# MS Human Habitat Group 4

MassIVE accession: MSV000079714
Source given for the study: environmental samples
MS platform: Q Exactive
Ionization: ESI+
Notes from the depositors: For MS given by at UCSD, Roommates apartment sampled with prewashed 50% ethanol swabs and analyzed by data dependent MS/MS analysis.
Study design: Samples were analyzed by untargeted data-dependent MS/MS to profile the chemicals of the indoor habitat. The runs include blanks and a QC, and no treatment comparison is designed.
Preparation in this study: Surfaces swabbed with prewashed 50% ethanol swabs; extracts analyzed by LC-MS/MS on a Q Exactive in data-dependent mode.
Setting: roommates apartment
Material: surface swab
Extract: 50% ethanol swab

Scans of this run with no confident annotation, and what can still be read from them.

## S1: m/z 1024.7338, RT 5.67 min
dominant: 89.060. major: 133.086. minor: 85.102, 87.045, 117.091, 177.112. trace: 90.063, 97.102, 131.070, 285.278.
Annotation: [M+NH4]+ of C50H102O19; a weak lead is CCCCCCCCCCCCCCOCCOCCOCCOCCOCCOCCOCCOCCOCCOCCOCCOCCOCCOCCOCCOCCOCCOCCO or something close to it. (p = 0.51).
Possible structures for C50H102O19 [M+NH4]+ (probability): CCCCCCCCCCCCCCOCCOCCOCCOCCOCCOCCOCCOCCOCCOCCOCCOCCOCCOCCOCCOCCOCCOCCO 33%; something else 67%
Fragment ions: m/z 131.070 C6H11O3+; m/z 117.091 C6H13O2+; m/z 97.102 C7H13+; m/z 89.060 C4H9O2+; m/z 87.045 C4H7O2+; m/z 85.102 C6H13+

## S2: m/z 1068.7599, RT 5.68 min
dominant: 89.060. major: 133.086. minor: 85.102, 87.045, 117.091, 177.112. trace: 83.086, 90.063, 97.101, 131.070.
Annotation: [M+NH4]+ of C52H106O20; a weak lead is CCCCCCCCCCCCCCOCCOCCOCCOCCOCCOCCOCCOCCOCCOCCOCCOCCOCCOCCOCCOCCOCCOCCOCCO or something close to it. (p = 0.51).
Possible structures for C52H106O20 [M+NH4]+ (probability): CCCCCCCCCCCCCCOCCOCCOCCOCCOCCOCCOCCOCCOCCOCCOCCOCCOCCOCCOCCOCCOCCOCCOCCO 34%; something else 66%
Fragment ions: m/z 131.070 C6H11O3+; m/z 117.091 C6H13O2+; m/z 97.101 C7H13+; m/z 89.060 C4H9O2+; m/z 87.045 C4H7O2+; m/z 85.102 C6H13+

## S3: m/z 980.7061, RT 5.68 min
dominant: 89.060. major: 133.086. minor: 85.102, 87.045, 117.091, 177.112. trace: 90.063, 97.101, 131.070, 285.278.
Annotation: [M+NH4]+ of C48H98O18; a weak lead is CCCCCCCCCCCCCCOCCOCCOCCOCCOCCOCCOCCOCCOCCOCCOCCOCCOCCOCCOCCOCCOCCO or something close to it. (p = 0.51).
Possible structures for C48H98O18 [M+NH4]+ (probability): CCCCCCCCCCCCCCOCCOCCOCCOCCOCCOCCOCCOCCOCCOCCOCCOCCOCCOCCOCCOCCOCCO 30%; something else 70%
Fragment ions: m/z 131.070 C6H11O3+; m/z 117.091 C6H13O2+; m/z 97.101 C7H13+; m/z 89.060 C4H9O2+; m/z 87.045 C4H7O2+; m/z 85.102 C6H13+

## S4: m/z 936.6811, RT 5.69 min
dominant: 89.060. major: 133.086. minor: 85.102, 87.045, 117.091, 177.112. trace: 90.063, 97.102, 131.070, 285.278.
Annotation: [M+NH4]+ of C46H94O17; a weak lead is CCCCCCCCCCCCCCOCCOCCOCCOCCOCCOCCOCCOCCOCCOCCOCCOCCOCCOCCOCCOCCO or something close to it. Class: Organooxygen compounds. (p = 0.52).
Possible structures for C46H94O17 [M+NH4]+ (probability): CCCCCCCCCCCCCCOCCOCCOCCOCCOCCOCCOCCOCCOCCOCCOCCOCCOCCOCCOCCOCCO 41%; something else 59%
Fragment ions: m/z 131.070 C6H11O3+; m/z 117.091 C6H13O2+; m/z 97.102 C7H13+; m/z 89.060 C4H9O2+; m/z 87.045 C4H7O2+; m/z 85.102 C6H13+

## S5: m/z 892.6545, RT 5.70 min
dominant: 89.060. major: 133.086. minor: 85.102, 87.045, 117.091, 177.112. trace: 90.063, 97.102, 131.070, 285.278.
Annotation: [M+NH4]+ of C44H90O16; a weak lead is CCCCCCCCCCCCCCOCCOCCOCCOCCOCCOCCOCCOCCOCCOCCOCCOCCOCCOCCOCCO or something close to it. (p = 0.52).
Possible structures for C44H90O16 [M+NH4]+ (probability): CCCCCCCCCCCCCCOCCOCCOCCOCCOCCOCCOCCOCCOCCOCCOCCOCCOCCOCCOCCO 33%; something else 67%
Fragment ions: m/z 131.070 C6H11O3+; m/z 117.091 C6H13O2+; m/z 97.102 C7H13+; m/z 89.060 C4H9O2+; m/z 87.045 C4H7O2+; m/z 85.102 C6H13+

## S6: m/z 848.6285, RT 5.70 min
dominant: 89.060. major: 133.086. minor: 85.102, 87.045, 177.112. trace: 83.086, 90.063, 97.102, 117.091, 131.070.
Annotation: Likely formula C42H86O15 ([M+NH4]+, ion C42H90NO15+). (p = 0.79).
Possible structures for C42H86O15 [M+NH4]+ (probability): CCCCCCCCCCCCCCOCCOCCOCCOCCOCCOCCOCCOCCOCCOCCOCCOCCOCCOCCO 47%; something else 53%
Fragment ions: m/z 131.070 C6H11O3+; m/z 117.091 C6H13O2+; m/z 97.102 C7H13+; m/z 89.060 C4H9O2+; m/z 87.045 C4H7O2+; m/z 85.102 C6H13+

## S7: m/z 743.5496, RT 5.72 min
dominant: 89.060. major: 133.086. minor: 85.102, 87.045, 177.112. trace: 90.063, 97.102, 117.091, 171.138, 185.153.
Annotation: [M+H]+ of C38H78O13; a weak lead is CCCCCCCCCCCCCCOCCOCCOCCOCCOCCOCCOCCOCCOCCOCCOCCOCCO or something close to it. Class: Organooxygen compounds. (p = 0.52).
Possible structures for C38H78O13 [M+H]+ (probability): CCCCCCCCCCCCCCOCCOCCOCCOCCOCCOCCOCCOCCOCCOCCOCCOCCO 52%; something else 48%
Fragment ions: m/z 171.138 C10H19O2+; m/z 117.091 C6H13O2+; m/z 97.102 C7H13+; m/z 89.060 C4H9O2+; m/z 87.045 C4H7O2+; m/z 85.102 C6H13+

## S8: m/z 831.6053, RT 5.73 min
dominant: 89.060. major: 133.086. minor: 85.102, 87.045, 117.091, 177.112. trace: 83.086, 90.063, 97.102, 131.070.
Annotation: Ion formula probably C42H87O15+. (p = 0.82).
Fragment ions: m/z 131.070 C6H11O3+; m/z 117.091 C6H13O2+; m/z 97.102 C7H13+; m/z 89.060 C4H9O2+; m/z 87.045 C4H7O2+; m/z 85.102 C6H13+

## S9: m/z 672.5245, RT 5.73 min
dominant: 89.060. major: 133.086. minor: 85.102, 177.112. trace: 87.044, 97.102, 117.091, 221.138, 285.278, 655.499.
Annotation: Likely formula C34H70O11 ([M+NH4]+, ion C34H74NO11+). Class: Organooxygen compounds. (p = 0.89).
Possible structures for C34H70O11 [M+NH4]+ (probability): CCCCCCCCCCCCCCOCCOCCOCCOCCOCCOCCOCCOCCOCCOCCO 28%; CCCCCCCCCCCCC(C)OCCOCCOCCOCCOCCOCCOCCOCCOCCOCCO (in silico) 5%; something else 67%
Fragment ions: m/z 655.499 C34H71O11+; m/z 285.278 C18H37O2+; m/z 221.138 C10H21O5+; m/z 117.091 C6H13O2+; m/z 97.102 C7H13+; m/z 89.060 C4H9O2+; m/z 87.044 C4H7O2+; m/z 85.102 C6H13+

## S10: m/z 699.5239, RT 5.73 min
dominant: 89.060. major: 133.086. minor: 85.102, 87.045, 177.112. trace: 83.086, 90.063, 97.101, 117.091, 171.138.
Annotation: [M+H]+ of C36H74O12; a weak lead is CCCCCCCCCCCCCCOCCOCCOCCOCCOCCOCCOCCOCCOCCOCCOCCO or something close to it. Class: Organooxygen compounds. (p = 0.57).
Possible structures for C36H74O12 [M+H]+ (probability): CCCCCCCCCCCCCCOCCOCCOCCOCCOCCOCCOCCOCCOCCOCCOCCO 57%; something else 43%
Fragment ions: m/z 117.091 C6H13O2+; m/z 97.101 C7H13+; m/z 89.060 C4H9O2+; m/z 87.045 C4H7O2+; m/z 85.102 C6H13+

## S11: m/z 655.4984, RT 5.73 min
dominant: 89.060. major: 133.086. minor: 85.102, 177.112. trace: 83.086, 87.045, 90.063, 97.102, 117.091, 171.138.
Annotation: [M+H]+ of C34H70O11; a weak lead is CCCCCCCCCCCCCCOCCOCCOCCOCCOCCOCCOCCOCCOCCOCCO or something close to it. (p = 0.52).
Possible structures for C34H70O11 [M+H]+ (probability): CCCCCCCCCCCCCCOCCOCCOCCOCCOCCOCCOCCOCCOCCOCCO 52%; something else 48%
Fragment ions: m/z 117.091 C6H13O2+; m/z 97.102 C7H13+; m/z 89.060 C4H9O2+; m/z 87.045 C4H7O2+; m/z 85.102 C6H13+

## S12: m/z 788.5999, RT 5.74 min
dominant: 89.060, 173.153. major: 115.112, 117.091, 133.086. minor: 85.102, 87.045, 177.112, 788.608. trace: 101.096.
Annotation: By mass alone: 117.091 C6H13O2+, 115.112 C7H15O+, 101.096 C6H13O+, 89.060 C4H9O2+, 87.045 C4H7O2+, 85.102 C6H13+. Commonly read as 89.060 (polyethylene glycol unit), though other structures fit.

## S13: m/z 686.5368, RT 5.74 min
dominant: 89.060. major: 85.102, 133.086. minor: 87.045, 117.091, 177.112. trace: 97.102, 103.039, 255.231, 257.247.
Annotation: [M+NH4]+ of C35H72O11; a weak lead is CCCCCCCCCCCCCCCOCCOCCOCCOCCOCCOCCOCCOCCOCCOCCO or something close to it. Class: Organooxygen compounds. A better scan would help confirm this. (p = 0.51).
Fragment ions: m/z 257.247 C16H33O2+; m/z 255.231 C16H31O2+; m/z 117.091 C6H13O2+; m/z 103.039 C4H7O3+; m/z 97.102 C7H13+; m/z 89.060 C4H9O2+; m/z 87.045 C4H7O2+; m/z 85.102 C6H13+

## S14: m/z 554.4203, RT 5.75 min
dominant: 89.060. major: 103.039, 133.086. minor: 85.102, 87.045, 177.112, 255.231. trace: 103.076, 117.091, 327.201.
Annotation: By mass alone: 117.091 C6H13O2+, 103.076 C5H11O2+, 103.039 C4H7O3+, 89.060 C4H9O2+, 87.045 C4H7O2+, 85.102 C6H13+. Commonly read as 89.060 (polyethylene glycol unit), though other structures fit.

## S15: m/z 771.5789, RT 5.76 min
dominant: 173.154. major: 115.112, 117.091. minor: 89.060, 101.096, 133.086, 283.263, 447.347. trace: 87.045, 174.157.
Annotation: Likely formula C40H82O13 ([M+H]+, ion C40H83O13+). (p = 0.81).
Possible structures for C40H82O13 [M+H]+ (probability): CCCCOC(C)COC(C)COC(C)COC(C)COC(C)COC(C)COC(C)COC(C)COC(C)COC(C)COC(C)COC(C)CO 16%; CCCCOCC(C)OCC(C)OCC(C)OCC(C)OCC(C)OCC(C)OCC(C)OCC(C)OCC(C)OCC(C)OCC(C)OCC(C)O 15%; CCCCOCCCOCCCOCCCOCCCOCCCOCCCOCCCOCCCOCCCOCCCOCCCOCCCO 4%; something else 65%
Fragment ions: m/z 283.263 C18H35O2+; m/z 173.154 C10H21O2+; m/z 117.091 C6H13O2+; m/z 115.112 C7H15O+; m/z 101.096 C6H13O+; m/z 89.060 C4H9O2+; m/z 87.045 C4H7O2+
